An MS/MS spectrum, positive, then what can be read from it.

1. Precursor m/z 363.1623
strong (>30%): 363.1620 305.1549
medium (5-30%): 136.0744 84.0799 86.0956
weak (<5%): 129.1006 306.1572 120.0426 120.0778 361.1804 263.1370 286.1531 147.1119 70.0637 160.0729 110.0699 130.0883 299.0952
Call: Small ions: 86.0956 C5H12N+, 84.0799 C5H10N+, 70.0637 C4H8N+. Often a marker: 86.0956 (leucine or isoleucine immonium), 84.0799 (lysine or pipecolate immonium); isomers are possible. RT 153 s.

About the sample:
Organism: Homo sapiens
Mass spectrometer: maXis
Material: homogenized human fecal material
Method: positive polarity, maXis Q-TOF
Title: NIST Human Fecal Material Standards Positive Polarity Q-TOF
